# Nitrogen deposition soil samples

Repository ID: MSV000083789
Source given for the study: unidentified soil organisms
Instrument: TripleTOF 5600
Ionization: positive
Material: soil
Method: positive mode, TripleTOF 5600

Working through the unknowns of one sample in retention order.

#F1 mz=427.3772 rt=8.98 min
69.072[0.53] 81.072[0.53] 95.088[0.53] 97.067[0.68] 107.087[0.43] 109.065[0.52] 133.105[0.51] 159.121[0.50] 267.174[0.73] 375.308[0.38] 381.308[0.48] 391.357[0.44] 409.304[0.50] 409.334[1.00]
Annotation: Losses from the precursor: 2 H2O to 391.357. Low-mass fragments fit 107.087 C8H11+, 81.072 C6H9+. No confident formula. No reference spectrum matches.

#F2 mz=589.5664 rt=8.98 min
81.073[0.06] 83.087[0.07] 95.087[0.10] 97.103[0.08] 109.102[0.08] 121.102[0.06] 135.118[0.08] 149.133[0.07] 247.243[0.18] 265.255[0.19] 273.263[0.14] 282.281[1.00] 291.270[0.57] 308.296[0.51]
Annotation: Likely formula C38H72N2O2 ([M+H]+, ion C38H73N2O2+).
Peak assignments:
83.087 C6H11+
95.087 C7H11+
109.102 C8H13+
121.102 C9H13+
135.118 C10H15+
149.133 C11H17+
247.243 C18H31+
265.255 C18H33O+
282.281 C18H36NO+
291.270 C20H35O+
308.296 C20H38NO+

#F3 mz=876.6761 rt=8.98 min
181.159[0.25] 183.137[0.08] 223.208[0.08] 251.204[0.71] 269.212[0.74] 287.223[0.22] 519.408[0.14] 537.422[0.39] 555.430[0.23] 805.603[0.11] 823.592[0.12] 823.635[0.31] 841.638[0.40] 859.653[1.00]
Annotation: Losses from the precursor: NH3 to 859.653, H2O + NH3 to 841.638. No confident formula. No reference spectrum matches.

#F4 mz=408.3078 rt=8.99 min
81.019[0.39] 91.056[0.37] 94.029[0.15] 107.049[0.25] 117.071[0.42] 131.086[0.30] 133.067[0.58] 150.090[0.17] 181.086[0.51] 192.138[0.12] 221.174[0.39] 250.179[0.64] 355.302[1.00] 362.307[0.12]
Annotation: Low-mass fragments fit 117.071 C9H9+. No confident formula. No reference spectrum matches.

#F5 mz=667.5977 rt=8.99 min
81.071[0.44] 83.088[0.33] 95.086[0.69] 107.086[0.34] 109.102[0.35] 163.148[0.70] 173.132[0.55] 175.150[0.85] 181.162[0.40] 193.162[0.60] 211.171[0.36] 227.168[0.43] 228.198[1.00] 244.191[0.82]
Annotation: Low-mass fragments fit 109.102 C8H13+, 107.086 C8H11+, 95.086 C7H11+, 81.071 C6H9+. Candidate ion formulas, none certain: C40H79N2O5+ (85% of fragment height). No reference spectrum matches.

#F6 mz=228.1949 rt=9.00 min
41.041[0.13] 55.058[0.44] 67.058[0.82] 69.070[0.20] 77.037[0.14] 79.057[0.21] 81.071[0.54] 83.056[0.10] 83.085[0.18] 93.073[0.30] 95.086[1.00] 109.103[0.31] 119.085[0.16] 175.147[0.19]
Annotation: Ion formula C13H26NO2+; adduct and structure open. A better scan would help confirm this. Some main peaks are unassigned, so the spectrum may be mixed.

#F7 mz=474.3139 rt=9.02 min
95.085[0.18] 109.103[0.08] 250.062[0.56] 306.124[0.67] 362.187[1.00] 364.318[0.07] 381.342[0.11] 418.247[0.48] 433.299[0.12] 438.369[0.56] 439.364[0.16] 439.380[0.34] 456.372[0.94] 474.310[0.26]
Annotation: No confident formula. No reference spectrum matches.

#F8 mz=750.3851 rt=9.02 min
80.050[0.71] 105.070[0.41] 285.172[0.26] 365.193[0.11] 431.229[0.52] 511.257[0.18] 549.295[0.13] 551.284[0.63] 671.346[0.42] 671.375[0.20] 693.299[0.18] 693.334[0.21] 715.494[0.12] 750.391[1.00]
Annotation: Low-mass fragments fit 105.070 C8H9+, 80.050 C5H6N+. Candidate ion formulas, none certain: C42H56NO11+ (75% of fragment height). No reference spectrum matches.

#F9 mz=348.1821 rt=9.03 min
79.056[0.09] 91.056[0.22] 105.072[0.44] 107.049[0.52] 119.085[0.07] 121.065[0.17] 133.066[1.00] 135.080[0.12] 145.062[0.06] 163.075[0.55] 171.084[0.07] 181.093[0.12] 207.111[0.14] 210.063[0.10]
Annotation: Likely formula C19H22O5 ([M+NH4]+, ion C19H26NO5+).
Peak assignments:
79.056 C6H7+
105.072 C8H9+
107.049 C7H7O+
119.085 C9H11+
121.065 C8H9O+
133.066 C9H9O+
135.080 C9H11O+
163.075 C10H11O2+
Structure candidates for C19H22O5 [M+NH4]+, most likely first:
OCC(O)COc1ccc(Cc2ccc(OCC3CO3)cc2)cc1: 0.13
OCC(O)COc1ccccc1Cc1ccccc1OCC1CO1: 0.06
OCC(O)COc1ccccc1Cc1ccc(OCC2CO2)cc1: 0.05
other: 0.76

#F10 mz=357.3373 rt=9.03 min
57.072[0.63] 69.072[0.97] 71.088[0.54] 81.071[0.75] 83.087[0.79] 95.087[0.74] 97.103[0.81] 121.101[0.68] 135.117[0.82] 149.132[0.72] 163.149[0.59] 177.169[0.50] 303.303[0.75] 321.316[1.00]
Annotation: Likely formula C22H44O3 ([M+H]+, ion C22H45O3+). Likely class: Fatty Acyls. A better scan would help confirm this.
Peak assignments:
81.071 C6H9+
83.087 C6H11+
95.087 C7H11+
97.103 C7H13+
121.101 C9H13+
135.117 C10H15+
149.132 C11H17+
163.149 C12H19+
303.303 C22H39+
321.316 C22H41O+
Structure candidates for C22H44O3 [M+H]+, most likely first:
22-hydroxydocosanoate, O=C(O)CCCCCCCCCCCCCCCCCCCCCO: 0.25
9-hydroxydocosanoic acid, CCCCCCCCCCCCCC(O)CCCCCCCC(=O)O: 0.03
other: 0.72

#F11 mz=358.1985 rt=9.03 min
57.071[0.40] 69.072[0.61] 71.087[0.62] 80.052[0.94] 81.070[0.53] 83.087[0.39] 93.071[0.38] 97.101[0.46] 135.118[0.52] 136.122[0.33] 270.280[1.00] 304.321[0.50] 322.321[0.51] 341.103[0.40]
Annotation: Low-mass fragments fit 135.118 C10H15+, 97.101 C7H13+, 93.071 C7H9+, 81.070 C6H9+, 71.087 C5H11+, 57.071 C4H9+. No confident formula. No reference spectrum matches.

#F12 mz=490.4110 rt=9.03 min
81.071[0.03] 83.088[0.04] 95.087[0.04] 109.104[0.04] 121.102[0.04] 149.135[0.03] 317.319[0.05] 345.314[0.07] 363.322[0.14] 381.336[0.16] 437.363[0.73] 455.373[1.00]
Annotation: A weak lead: MG 24:1;O2, C27H52O6, [M+NH4]+.
Peak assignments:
95.087 C7H11+
345.314 C24H41O+
381.336 C24H45O3+
437.363 C27H49O4+
455.373 C27H51O5+

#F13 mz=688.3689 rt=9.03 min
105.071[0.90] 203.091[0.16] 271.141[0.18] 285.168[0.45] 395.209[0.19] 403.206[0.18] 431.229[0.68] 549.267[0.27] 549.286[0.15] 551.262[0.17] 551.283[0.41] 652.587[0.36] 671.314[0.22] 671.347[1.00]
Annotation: Losses from the precursor: NH3 to 671.347. Low-mass fragments fit 105.071 C8H9+. Candidate ion formulas, none certain: C35H55NNaO11+ (89% of fragment height). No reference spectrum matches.

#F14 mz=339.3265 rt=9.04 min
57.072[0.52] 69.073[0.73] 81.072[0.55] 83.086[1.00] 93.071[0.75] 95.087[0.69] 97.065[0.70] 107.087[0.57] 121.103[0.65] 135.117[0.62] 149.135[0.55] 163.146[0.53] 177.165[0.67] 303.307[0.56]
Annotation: [M+H-H2O]+ of C22H44O3; a weak lead is 8-hydroxydocosanoic acid, CCCCCCCCCCCCCCC(O)CCCCCCC(=O)O or something close to it. Likely class: Fatty Acyls.
Peak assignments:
83.086 C6H11+
93.071 C7H9+
97.065 C6H9O+
107.087 C8H11+
121.103 C9H13+
135.117 C10H15+
177.165 C13H21+
303.307 C22H39+

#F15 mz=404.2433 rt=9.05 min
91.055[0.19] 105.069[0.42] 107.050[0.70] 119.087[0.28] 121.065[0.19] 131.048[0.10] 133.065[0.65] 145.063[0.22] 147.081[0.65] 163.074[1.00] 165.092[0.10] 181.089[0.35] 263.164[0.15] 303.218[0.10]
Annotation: Likely formula C23H33NO5 ([M+H]+, ion C23H34NO5+).
Peak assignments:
91.055 C7H7+
107.050 C7H7O+
119.087 C9H11+
121.065 C8H9O+
133.065 C9H9O+
147.081 C10H11O+
163.074 C10H11O2+
165.092 C10H13O2+
263.164 C16H23O3+

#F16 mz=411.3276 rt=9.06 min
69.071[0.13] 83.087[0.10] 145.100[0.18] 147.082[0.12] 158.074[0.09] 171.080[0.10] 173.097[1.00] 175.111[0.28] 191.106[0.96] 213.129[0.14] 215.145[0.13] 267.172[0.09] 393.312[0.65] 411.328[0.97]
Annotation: Ion formula C28H43O2+; adduct and structure open. Likely class: Steroids and steroid derivatives.
Peak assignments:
69.071 C5H9+
83.087 C6H11+
145.100 C11H13+
147.082 C10H11O+
171.080 C12H11O+
173.097 C12H13O+
175.111 C12H15O+
191.106 C12H15O2+
213.129 C15H17O+
215.145 C15H19O+
411.328 C28H43O2+ (precursor)
Structure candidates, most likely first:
Ergosterol peroxide, CC(C)C(C)C=CC(C)C1CCC2C1(C)CCC1C23C=CC2(CC(O)CCC12C)OO3 as [M+H-H2O]+: 0.26
C=C(CCC(C)C1CCC2C3=C(CCC21C)C1(C)CCC(O)CC1=CC3=O)C(C)C as [M+H]+ (in silico): 0.12
other: 0.62

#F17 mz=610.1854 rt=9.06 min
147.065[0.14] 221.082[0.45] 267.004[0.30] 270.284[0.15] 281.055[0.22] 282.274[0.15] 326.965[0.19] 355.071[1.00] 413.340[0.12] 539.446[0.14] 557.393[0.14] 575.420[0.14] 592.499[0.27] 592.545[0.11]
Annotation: No confident formula. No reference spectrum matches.

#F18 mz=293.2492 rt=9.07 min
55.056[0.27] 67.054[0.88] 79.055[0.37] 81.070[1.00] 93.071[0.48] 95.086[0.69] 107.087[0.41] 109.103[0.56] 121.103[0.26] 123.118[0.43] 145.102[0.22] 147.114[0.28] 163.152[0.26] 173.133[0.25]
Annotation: A weak lead: FA 18:3 methyl ester, C19H32O2, [M+H]+.
Peak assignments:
67.054 C5H7+
79.055 C6H7+
81.070 C6H9+
93.071 C7H9+
95.086 C7H11+
107.087 C8H11+
109.103 C8H13+
121.103 C9H13+
123.118 C9H15+
145.102 C11H13+

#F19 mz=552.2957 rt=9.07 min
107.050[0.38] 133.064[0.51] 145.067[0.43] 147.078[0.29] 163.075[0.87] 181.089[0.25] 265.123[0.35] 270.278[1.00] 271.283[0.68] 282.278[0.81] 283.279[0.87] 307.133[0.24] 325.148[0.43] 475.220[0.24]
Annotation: No confident formula. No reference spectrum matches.

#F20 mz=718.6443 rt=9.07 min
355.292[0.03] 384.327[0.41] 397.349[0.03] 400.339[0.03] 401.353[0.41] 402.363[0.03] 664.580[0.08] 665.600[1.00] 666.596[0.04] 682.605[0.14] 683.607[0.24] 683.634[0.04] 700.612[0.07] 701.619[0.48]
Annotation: Best ion formula, uncertain: C44H84N3O4+.
Peak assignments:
401.353 C26H45N2O+
665.600 C44H77N2O2+
683.607 C44H79N2O3+
701.619 C44H81N2O4+
Structure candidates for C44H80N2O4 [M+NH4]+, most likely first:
CCCCCCC(O)CCCCCCCCCCC(=O)NCc1cccc(CNC(=O)CCCCCCCCCCC(O)CCCCCC)c1: 0.30
CCCCCCC(O)CCCCCCCCCCC(=O)NCc1ccc(CNC(=O)CCCCCCCCCCC(O)CCCCCC)cc1: 0.08
other: 0.62

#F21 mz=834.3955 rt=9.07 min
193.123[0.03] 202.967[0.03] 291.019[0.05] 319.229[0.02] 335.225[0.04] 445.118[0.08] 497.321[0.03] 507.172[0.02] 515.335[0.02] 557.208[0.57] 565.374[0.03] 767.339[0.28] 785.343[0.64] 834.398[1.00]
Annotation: Best ion formula, uncertain: C41H66Cl2NO12+.
Peak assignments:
193.123 C12H17O2+
291.019 C12H13Cl2O4+
557.208 C28H39Cl2O7+
767.339 C40H57Cl2O10+
785.343 C40H59Cl2O11+
834.398 C41H66Cl2NO12+ (precursor)
Structure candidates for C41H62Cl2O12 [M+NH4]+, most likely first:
COC1CC(CC2OC(C(C)C(=O)O)C(C)CC2C)OC2(OC(C)(C3CCC(C)(C(O)C(OC)C(C)OC(=O)c4c(C)c(Cl)cc(Cl)c4O)O3)CC2C)C1C: 0.20
other: 0.80

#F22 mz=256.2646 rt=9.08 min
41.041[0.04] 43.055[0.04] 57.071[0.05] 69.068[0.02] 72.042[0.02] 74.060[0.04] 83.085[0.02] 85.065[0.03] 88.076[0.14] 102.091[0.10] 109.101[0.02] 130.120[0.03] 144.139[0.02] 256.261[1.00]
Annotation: Candidate ion formulas, none certain: C16H34NO+ (72% of fragment height). The first would be C16H33NO as [M+H]+. Under C16H34NO+: peaks explained: 144.139 C8H18NO+, 109.101 C8H13+, 102.091 C5H12NO+, 88.076 C4H10NO+, 85.065 C5H9O+, 83.085 C6H11+, 74.060 C3H8NO+, 57.071 C4H9+, 43.055 C3H7+. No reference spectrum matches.

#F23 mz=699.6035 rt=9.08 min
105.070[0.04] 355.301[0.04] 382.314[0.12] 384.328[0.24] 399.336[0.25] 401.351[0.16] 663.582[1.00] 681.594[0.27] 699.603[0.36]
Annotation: Best ion formula, uncertain: C44H79N2O4+. This ion alone may not settle the call.
Peak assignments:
105.070 C8H9+
355.301 C25H39O+
382.314 C26H40NO+
384.328 C26H42NO+
399.336 C26H43N2O+
663.582 C44H75N2O2+
681.594 C44H77N2O3+
699.603 C44H79N2O4+ (precursor)

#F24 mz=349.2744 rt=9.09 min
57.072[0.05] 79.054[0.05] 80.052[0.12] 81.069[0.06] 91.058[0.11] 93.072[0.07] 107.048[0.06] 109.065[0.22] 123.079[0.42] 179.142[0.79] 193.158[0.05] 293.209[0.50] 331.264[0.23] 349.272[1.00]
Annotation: Best ion formula, uncertain: C22H37O3+.
Peak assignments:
79.054 C6H7+
107.048 C7H7O+
109.065 C7H9O+
123.079 C8H11O+
179.142 C12H19O+
193.158 C13H21O+
331.264 C22H35O2+
349.272 C22H37O3+ (precursor)
Structure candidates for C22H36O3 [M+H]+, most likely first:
CCCC=Cc1oc(CCCCCCCCCCC(=O)O)c(C)c1C: 0.09
12,15-Epoxy-13,14-dimethyleicosa-10,12,14-trienoic acid, CCCCCc1oc(C=CCCCCCCCCC(=O)O)c(C)c1C: 0.07
other: 0.84

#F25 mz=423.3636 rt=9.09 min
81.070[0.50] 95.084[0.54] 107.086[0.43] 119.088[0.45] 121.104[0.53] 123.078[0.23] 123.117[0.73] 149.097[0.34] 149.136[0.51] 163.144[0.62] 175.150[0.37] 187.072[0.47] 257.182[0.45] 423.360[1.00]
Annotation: Best ion formula, uncertain: C30H47O+. A better scan would help confirm this.

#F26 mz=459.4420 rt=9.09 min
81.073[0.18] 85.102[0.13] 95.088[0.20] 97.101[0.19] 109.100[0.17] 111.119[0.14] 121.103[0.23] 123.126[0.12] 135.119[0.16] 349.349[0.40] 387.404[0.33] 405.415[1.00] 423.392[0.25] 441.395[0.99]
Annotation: Ion formula C28H59O4+; adduct and structure open. A better scan would help confirm this. Some main peaks are unassigned, so the spectrum may be mixed.

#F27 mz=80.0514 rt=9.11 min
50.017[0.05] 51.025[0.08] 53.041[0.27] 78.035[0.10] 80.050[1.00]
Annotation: Ion formula C5H6N+; adduct and structure open.

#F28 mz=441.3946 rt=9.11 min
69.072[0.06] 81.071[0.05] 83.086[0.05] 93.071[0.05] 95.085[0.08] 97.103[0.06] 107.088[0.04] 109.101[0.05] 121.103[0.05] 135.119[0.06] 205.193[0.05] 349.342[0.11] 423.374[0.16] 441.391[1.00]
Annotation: Ion formula C27H53O4+; adduct and structure open. This ion alone may not settle the call.

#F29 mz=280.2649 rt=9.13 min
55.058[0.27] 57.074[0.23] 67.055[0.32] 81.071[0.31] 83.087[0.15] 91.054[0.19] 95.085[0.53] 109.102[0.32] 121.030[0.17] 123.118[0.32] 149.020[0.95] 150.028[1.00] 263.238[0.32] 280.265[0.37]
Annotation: Best ion formula, uncertain: C18H34NO+.
